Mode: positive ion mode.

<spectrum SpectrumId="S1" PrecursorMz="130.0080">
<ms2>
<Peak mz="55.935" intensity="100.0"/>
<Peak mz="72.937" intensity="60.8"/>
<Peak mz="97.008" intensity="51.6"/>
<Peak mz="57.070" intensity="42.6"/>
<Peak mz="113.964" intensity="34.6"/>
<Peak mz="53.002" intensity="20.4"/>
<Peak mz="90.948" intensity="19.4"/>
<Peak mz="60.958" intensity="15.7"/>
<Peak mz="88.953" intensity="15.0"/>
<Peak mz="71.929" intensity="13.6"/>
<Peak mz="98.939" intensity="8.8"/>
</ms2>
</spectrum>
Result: Reads as inorganic or metal-containing ion. (p = 0.80). Observed at 9.2 min.

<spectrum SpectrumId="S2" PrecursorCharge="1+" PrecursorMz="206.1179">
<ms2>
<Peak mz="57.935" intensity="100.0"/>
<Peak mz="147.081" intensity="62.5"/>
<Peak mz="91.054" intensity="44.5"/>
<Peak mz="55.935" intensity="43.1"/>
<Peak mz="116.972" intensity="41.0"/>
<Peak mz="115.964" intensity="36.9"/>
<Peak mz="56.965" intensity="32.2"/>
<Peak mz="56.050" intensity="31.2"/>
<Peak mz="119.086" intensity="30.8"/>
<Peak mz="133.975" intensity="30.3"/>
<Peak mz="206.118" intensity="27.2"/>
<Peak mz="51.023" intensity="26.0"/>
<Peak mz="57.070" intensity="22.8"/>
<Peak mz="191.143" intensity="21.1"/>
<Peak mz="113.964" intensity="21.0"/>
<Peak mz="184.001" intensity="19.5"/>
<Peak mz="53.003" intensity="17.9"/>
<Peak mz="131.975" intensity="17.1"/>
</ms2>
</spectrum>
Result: Tentative composition C12H16NO2+. The call may need more than this one scan. Some main peaks are unassigned, so the spectrum may be mixed. Observed at 9.3 min.

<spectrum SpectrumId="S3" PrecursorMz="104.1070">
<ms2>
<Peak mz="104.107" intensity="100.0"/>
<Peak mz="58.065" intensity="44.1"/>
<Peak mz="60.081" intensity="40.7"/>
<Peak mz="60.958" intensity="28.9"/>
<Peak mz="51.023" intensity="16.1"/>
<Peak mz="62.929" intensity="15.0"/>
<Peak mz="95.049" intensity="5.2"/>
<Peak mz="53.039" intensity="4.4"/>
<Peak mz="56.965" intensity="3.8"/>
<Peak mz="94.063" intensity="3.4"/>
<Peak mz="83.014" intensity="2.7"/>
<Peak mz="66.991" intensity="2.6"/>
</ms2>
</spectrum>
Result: [M]+ of C5H14NO, probably Choline, C[N+](C)(C)CCO. (p = 0.84). Observed at 9.3 min.
Candidates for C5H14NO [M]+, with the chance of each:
- Choline, C[N+](C)(C)CCO, p=0.84
- none of these, p=0.16
Fragment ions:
- m/z 53.039 C4H5+
- m/z 58.065 C3H8N+ dimethyliminium
- m/z 60.081 C3H10N+ protonated trimethylamine
- m/z 104.107 C5H14NO+ (precursor)

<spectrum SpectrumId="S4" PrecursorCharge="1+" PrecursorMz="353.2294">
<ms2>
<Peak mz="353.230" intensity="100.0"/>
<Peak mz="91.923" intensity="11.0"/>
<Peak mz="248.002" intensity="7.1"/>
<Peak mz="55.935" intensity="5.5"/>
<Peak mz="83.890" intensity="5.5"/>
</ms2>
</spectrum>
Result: The ion is C18H34NaO5+. This ion alone may not settle the call. Observed at 9.4 min.

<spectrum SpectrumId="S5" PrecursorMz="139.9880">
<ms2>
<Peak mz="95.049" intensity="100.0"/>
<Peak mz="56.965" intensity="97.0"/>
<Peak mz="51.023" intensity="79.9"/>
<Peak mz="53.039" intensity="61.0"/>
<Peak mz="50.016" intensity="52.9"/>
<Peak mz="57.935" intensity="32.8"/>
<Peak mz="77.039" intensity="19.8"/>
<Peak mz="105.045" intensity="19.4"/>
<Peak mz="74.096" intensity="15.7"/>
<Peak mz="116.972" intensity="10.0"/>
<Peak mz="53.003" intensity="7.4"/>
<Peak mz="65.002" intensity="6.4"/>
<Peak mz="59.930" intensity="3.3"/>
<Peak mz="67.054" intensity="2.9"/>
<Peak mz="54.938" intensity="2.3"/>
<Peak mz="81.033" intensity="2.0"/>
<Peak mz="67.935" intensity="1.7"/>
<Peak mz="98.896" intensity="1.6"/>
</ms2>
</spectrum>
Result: No formula scored well. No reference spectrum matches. Observed at 9.4 min.

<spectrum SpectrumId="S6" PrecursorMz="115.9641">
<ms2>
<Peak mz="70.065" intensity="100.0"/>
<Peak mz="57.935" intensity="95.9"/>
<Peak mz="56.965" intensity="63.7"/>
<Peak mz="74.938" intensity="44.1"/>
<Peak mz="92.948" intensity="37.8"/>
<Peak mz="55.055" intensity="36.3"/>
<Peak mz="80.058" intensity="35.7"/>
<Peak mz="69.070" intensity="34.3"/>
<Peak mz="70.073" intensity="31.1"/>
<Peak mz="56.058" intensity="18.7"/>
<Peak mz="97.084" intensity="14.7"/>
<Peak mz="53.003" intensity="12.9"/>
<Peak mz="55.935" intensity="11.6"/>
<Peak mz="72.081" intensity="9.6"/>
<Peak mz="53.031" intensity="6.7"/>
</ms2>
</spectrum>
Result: Likely nickel adduct ion: NiC2H4NO+. (p = 0.51). Observed at 9.5 min.

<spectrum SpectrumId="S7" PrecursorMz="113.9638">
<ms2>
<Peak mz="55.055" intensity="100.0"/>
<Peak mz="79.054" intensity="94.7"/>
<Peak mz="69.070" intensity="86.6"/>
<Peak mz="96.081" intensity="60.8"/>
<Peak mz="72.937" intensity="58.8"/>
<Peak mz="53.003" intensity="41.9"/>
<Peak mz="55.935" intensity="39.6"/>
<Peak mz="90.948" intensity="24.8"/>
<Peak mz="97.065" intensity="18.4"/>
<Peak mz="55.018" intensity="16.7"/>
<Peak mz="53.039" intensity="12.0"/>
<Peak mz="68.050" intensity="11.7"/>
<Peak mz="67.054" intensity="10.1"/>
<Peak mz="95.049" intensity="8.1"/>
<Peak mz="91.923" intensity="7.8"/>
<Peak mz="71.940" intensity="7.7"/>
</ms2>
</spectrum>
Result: Likely iron adduct ion: FeC2H4NO+. This scan alone may not settle the call. (p = 0.91). Observed at 9.6 min.

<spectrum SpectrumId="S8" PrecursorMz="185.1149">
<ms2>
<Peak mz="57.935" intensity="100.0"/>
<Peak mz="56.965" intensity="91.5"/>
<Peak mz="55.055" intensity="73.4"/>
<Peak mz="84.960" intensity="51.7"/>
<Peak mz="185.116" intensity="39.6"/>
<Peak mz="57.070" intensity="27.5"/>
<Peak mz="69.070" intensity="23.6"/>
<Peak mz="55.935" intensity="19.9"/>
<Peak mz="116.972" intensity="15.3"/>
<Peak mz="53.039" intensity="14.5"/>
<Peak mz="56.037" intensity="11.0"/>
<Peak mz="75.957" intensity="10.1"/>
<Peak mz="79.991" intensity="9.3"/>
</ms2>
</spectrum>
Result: By mass alone: 57.070 C4H9+. No formula scored well. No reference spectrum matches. Observed at 9.6 min.

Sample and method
Species: Homo sapiens
Instrument: Q Exactive
Study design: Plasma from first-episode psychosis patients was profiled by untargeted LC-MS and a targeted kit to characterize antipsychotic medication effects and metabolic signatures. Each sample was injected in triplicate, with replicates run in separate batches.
Clinical group: first episode psychosis
Material: plasma
Study: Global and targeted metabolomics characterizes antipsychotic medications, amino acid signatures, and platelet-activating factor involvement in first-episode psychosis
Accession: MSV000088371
